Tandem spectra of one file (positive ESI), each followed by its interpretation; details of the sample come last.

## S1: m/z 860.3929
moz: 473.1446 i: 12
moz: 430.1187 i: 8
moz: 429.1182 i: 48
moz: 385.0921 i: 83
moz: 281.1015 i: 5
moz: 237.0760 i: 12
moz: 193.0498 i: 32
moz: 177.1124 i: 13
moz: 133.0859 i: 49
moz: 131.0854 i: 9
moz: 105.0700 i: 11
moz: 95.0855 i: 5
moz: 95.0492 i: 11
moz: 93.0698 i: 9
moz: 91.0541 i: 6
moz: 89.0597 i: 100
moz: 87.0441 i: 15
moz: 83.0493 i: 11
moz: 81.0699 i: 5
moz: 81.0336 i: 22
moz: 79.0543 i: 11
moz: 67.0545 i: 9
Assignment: C40H62NO19+; most likely C40H58O19 as [M+NH4]+. No structure assigned. (p = 0.80). Eluted at 289 s.

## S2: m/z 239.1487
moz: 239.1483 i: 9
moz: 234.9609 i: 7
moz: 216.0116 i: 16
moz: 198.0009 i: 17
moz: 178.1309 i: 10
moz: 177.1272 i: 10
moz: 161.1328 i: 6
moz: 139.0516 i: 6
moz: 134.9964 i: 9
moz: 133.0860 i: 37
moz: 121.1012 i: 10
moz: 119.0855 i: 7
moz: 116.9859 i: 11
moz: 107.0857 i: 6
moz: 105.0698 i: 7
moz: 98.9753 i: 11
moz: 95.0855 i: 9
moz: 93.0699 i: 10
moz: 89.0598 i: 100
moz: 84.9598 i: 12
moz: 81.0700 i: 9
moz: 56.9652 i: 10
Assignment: Fragments: 121.1012 C9H13+, 93.0699 C7H9+, 89.0598 C4H9O2+, 81.0700 C6H9+. C10H23O6+; most likely C10H22O6 as [M+H]+. No structure assigned. (p = 0.84). Eluted at 289 s.
Structure candidates for C10H22O6 [M+H]+, most likely first: pentaethylene glycol, OCCOCCOCCOCCOCCO, p=43%; 4-[2-[2-(2-hydroxyethoxy)ethoxy]ethoxy]butane-1,3-diol, OCCOCCOCCOCC(O)CCO, p=6%; not listed, p=51%

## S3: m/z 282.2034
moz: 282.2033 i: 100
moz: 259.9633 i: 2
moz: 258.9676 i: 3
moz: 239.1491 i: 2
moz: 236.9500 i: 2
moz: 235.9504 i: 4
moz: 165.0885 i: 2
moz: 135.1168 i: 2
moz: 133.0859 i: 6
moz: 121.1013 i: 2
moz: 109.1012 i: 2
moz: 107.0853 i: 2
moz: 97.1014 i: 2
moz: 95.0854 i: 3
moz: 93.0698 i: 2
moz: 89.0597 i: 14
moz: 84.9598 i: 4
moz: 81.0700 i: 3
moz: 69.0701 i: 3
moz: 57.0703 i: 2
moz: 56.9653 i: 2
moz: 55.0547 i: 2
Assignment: Low-mass fragments fit 97.1014 C7H13+, 89.0597 C4H9O2+, 81.0700 C6H9+, 69.0701 C5H9+, 57.0703 C4H9+, 55.0547 C4H7+. Commonly read as 89.0597 (polyethylene glycol unit), though other structures fit. Formula: undetermined. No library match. Eluted at 290 s.

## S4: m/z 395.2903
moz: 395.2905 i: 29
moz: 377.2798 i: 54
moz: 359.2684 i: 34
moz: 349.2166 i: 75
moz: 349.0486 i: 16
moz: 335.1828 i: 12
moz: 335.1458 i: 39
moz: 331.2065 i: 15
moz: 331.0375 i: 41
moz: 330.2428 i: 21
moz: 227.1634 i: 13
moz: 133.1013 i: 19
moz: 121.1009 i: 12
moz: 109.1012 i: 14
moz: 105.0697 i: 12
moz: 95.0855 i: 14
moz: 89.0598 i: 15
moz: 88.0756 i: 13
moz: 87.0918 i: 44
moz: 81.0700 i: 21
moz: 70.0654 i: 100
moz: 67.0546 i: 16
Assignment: Losses from the precursor: H2O to 377.2798, 2 H2O to 359.2684. Tentative composition C22H39N2O4+. (p = 0.90). Eluted at 290 s.

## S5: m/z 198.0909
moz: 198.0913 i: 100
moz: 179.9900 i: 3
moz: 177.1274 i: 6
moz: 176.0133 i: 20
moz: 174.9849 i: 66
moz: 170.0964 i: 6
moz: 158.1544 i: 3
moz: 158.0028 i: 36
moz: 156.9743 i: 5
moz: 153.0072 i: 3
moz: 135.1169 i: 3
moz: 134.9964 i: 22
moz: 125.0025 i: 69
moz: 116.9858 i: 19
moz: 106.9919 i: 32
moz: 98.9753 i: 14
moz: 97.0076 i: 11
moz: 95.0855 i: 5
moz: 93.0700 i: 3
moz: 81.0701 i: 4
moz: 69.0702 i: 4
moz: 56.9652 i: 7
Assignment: Likely calcium adduct ion: CaC7H16N3O+. (p = 0.51). Eluted at 290 s.

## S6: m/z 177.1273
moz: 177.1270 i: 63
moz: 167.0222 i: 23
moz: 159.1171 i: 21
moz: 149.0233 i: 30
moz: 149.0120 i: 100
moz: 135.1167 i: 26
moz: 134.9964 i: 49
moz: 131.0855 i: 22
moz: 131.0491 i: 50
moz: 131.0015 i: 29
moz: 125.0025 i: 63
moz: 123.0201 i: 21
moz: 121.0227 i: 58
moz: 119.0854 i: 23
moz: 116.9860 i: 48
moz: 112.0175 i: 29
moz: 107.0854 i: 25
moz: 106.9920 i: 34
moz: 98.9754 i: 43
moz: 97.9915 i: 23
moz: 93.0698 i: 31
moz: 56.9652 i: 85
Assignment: Losses from the precursor: H2O to 159.1171, C2H2O to 135.1167, C2H6O to 131.0855. Fragment formulas: 135.1167 C10H15+, 119.0854 C9H11+, 107.0854 C8H11+, 93.0698 C7H9+. Composition C12H17O+; not identified further. Some main peaks are unassigned, so the spectrum may be mixed. Eluted at 290 s.

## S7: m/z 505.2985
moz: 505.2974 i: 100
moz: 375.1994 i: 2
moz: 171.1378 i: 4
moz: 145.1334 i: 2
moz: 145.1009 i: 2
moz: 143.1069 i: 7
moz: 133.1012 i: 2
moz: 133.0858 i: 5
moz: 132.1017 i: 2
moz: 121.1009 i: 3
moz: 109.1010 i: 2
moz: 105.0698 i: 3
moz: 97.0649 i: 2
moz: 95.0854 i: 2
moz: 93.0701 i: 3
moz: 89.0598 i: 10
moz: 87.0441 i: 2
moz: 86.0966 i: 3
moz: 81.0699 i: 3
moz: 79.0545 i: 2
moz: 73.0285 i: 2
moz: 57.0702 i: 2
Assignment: Low-mass fragments fit 145.1009 C11H13+, 121.1009 C9H13+, 105.0698 C8H9+, 93.0701 C7H9+, 89.0598 C4H9O2+, 86.0966 C5H12N+, 81.0699 C6H9+, 73.0285 C3H5O2+. Commonly read as 89.0598 (polyethylene glycol unit), 86.0966 (leucine or isoleucine immonium), though other structures fit. Formula: undetermined. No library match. Eluted at 291 s.

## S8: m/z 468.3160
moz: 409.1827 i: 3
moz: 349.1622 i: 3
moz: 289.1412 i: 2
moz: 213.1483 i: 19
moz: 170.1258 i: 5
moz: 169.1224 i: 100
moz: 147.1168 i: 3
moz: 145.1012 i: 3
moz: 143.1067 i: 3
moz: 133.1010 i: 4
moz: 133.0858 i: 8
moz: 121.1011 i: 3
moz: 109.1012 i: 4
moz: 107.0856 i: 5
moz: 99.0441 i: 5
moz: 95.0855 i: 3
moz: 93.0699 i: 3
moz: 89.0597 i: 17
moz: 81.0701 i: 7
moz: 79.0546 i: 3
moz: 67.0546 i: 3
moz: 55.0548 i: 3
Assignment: C22H46NO9+; most likely C22H42O9 as [M+NH4]+. No structure assigned. (p = 0.82). Eluted at 291 s.

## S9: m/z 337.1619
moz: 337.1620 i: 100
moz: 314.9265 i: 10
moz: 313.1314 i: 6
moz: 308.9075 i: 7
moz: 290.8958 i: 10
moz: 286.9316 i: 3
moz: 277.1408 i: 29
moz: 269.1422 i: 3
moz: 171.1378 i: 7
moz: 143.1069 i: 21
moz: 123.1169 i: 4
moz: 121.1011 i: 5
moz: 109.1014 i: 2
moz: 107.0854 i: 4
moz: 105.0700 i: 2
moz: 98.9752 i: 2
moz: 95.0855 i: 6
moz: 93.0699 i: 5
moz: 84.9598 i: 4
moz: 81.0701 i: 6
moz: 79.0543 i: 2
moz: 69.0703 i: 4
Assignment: Losses from the precursor: C2H4O2 to 277.1408. C16H26NaO6+; most likely C16H26O6 as [M+Na]+. No structure assigned. (p = 0.88). Eluted at 291 s.

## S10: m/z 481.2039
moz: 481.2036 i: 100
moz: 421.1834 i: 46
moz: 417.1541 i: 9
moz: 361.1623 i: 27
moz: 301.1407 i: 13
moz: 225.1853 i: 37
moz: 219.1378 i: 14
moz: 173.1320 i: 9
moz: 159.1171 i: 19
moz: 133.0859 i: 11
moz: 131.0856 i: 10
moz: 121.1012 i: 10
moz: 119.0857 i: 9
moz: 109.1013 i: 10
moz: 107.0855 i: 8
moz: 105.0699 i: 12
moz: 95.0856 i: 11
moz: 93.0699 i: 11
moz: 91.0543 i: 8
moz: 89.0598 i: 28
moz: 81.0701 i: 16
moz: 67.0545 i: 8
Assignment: Losses from the precursor: C2H4O2 to 421.1834, C6H12O6 to 301.1407. C22H34NaO10+; most likely C22H34O10 as [M+Na]+. No structure assigned. (p = 0.81). Eluted at 292 s.

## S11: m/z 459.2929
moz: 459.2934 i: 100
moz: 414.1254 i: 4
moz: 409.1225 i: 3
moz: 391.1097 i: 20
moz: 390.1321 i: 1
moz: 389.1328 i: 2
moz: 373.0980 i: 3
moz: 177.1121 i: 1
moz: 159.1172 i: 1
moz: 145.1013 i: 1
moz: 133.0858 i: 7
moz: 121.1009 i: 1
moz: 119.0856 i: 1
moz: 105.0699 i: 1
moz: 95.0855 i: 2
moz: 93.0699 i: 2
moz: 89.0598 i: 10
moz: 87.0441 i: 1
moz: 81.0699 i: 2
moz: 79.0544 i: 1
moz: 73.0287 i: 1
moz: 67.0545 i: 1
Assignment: Low-mass fragments fit 121.1009 C9H13+, 119.0856 C9H11+, 95.0855 C7H11+, 93.0699 C7H9+, 89.0598 C4H9O2+, 87.0441 C4H7O2+, 81.0699 C6H9+, 73.0287 C3H5O2+. Commonly read as 89.0598 (polyethylene glycol unit), though other structures fit. Formula: undetermined. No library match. Eluted at 293 s.

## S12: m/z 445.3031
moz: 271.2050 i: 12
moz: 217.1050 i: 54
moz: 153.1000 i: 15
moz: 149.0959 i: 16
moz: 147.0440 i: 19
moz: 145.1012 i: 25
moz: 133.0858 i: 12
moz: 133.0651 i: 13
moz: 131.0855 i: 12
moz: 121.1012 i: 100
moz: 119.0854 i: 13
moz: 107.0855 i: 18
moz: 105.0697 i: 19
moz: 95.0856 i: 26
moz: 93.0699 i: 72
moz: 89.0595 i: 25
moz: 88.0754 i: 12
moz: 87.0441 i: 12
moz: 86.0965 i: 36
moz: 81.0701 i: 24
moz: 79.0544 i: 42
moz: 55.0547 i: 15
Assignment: C24H42N2NaO4+; most likely C24H42N2O4 as [M+Na]+. No structure assigned. This ion alone may not settle the call. (p = 0.78). Eluted at 293 s.

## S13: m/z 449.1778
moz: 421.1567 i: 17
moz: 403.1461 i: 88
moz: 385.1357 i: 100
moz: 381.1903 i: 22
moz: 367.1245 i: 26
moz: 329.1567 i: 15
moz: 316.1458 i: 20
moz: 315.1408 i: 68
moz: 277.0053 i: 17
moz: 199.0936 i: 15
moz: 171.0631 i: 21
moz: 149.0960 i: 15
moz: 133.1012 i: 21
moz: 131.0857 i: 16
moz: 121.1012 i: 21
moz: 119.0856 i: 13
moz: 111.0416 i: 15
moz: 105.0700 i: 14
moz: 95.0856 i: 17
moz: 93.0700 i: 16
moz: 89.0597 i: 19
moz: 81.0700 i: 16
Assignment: Low-mass fragments fit 131.0857 C10H11+, 121.1012 C9H13+, 119.0856 C9H11+, 105.0700 C8H9+, 95.0856 C7H11+, 93.0700 C7H9+, 89.0597 C4H9O2+, 81.0700 C6H9+. Commonly read as 89.0597 (polyethylene glycol unit), though other structures fit. Formula: undetermined. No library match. Eluted at 294 s.

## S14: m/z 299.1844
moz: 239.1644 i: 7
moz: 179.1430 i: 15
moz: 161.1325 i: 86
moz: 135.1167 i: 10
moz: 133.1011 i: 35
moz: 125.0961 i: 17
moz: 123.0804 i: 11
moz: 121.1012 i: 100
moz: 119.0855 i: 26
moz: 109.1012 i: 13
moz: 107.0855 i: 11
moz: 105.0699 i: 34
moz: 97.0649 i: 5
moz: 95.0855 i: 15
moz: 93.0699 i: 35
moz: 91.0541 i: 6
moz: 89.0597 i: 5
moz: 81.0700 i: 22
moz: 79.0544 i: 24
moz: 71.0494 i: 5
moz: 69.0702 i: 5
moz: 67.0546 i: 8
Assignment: Peaks explained: 161.1325 C12H17+, 121.1012 C9H13+, 119.0855 C9H11+, 105.0699 C8H9+, 93.0699 C7H9+, 79.0544 C6H7+. C16H27O5+; most likely C16H26O5 as [M+H]+. No structure assigned. (p = 0.75). Eluted at 294 s.

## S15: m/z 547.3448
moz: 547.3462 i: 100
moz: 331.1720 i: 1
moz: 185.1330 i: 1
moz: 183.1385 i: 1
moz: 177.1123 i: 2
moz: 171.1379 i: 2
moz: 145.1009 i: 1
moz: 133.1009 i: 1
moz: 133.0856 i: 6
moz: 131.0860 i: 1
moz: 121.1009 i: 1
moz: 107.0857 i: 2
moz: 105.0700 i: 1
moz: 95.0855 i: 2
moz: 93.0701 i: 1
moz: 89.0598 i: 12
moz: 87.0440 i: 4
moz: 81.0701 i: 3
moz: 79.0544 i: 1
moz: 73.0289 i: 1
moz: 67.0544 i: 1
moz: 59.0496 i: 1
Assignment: C26H52NaO10+; most likely C26H52O10 as [M+Na]+. No structure assigned. Likely class: Fatty Acyls. This ion alone may not settle the call. (p = 0.88). Eluted at 295 s.

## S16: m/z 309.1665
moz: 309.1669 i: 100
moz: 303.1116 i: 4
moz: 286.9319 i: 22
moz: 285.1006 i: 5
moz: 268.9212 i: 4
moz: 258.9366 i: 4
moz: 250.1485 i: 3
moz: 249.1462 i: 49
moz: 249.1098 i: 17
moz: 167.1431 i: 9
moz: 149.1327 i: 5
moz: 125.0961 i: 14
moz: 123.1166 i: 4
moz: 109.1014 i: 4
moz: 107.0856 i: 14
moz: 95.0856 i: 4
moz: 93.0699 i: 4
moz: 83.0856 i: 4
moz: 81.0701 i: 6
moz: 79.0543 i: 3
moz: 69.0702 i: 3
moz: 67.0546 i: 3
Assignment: Losses from the precursor: C2H4O2 to 249.1462. Tentative composition C15H26NaO5+. This scan alone may not settle the call. (p = 0.69). Eluted at 296 s.

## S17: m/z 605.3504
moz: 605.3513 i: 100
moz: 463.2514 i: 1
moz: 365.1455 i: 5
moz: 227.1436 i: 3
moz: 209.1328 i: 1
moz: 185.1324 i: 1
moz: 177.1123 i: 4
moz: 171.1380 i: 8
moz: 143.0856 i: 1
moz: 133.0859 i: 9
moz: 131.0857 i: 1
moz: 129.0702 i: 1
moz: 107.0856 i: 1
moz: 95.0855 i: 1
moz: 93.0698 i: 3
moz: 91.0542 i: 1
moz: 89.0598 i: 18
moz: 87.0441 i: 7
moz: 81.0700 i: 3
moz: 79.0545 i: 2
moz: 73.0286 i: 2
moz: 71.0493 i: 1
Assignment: Low-mass fragments fit 143.0856 C11H11+, 129.0702 C10H9+, 93.0698 C7H9+, 89.0598 C4H9O2+, 87.0441 C4H7O2+, 81.0700 C6H9+, 79.0545 C6H7+, 73.0286 C3H5O2+. Commonly read as 89.0598 (polyethylene glycol unit), though other structures fit. Candidate ion formulas, none certain: C30H53O12+ (100% of fragment height). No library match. Eluted at 296 s.

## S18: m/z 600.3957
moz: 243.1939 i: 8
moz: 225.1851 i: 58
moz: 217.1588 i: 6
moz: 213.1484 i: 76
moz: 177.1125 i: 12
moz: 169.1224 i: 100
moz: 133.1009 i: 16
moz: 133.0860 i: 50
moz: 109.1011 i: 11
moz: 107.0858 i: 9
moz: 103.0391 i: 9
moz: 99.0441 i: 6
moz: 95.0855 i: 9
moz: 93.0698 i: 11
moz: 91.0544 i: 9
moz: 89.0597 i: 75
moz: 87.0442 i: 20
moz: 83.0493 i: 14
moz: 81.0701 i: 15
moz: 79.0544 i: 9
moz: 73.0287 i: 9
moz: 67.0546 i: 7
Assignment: C28H58NO12+; most likely C28H54O12 as [M+NH4]+. No structure assigned. (p = 0.87). Eluted at 297 s.

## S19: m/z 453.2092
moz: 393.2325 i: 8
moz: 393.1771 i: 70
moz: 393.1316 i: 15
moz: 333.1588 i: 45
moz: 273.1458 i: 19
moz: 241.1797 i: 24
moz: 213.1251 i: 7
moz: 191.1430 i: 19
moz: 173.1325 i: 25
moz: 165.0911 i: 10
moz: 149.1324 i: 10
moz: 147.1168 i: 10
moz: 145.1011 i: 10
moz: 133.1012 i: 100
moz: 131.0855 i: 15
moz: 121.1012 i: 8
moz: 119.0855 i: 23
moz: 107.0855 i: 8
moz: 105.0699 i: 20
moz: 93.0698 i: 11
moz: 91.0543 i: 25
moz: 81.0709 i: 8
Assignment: Losses from the precursor: C6H12O6 to 273.1458. C21H34NaO9+; most likely C21H34O9 as [M+Na]+. No structure assigned. This scan alone may not settle the call. (p = 0.80). Eluted at 297 s.

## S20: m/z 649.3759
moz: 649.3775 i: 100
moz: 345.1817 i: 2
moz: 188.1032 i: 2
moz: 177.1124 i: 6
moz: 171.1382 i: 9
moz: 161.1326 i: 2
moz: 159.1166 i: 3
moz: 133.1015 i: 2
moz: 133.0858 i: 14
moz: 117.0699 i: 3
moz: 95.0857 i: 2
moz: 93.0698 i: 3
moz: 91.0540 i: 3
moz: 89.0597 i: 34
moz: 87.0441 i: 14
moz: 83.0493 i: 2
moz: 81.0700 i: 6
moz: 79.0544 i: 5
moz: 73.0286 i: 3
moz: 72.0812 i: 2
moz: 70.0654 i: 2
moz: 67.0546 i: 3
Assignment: C30H58NaO13+; most likely C30H58O13 as [M+Na]+. No structure assigned. This ion alone may not settle the call. (p = 0.78). Eluted at 297 s.

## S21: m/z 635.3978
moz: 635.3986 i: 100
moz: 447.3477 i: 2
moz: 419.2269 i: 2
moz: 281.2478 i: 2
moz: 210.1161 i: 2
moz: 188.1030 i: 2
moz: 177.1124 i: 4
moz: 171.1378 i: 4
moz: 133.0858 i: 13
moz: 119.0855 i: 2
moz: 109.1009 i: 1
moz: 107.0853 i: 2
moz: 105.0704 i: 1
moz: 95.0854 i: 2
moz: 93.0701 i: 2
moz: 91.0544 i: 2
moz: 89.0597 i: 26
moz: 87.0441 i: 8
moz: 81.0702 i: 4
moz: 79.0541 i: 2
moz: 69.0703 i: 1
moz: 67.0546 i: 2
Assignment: Tentative composition C30H60NaO12+. This ion alone may not settle the call. (p = 0.54). Eluted at 298 s.

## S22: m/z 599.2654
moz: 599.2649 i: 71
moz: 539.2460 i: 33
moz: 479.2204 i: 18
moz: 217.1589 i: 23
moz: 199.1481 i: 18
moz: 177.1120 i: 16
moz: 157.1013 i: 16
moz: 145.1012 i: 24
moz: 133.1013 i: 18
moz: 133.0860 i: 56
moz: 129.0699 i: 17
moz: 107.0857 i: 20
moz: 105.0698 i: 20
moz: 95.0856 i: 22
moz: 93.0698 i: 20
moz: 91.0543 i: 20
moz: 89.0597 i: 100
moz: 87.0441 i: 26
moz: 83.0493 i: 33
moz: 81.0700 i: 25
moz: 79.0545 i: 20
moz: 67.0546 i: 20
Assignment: Losses from the precursor: C2H4O2 to 539.2460. Tentative composition C27H44NaO13+. This ion alone may not settle the call. (p = 0.68). Eluted at 298 s.

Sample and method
Species: Homo sapiens
MS platform: Q Exactive
Study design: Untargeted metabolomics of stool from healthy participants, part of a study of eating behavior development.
This injection: clinical group: healthy; material: stool; extract: ethanol-water (9:1); method: C18 RP-UHPLC, Q Exactive, positive mode
Title: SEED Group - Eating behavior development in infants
Tags: Metabolomics
Accession: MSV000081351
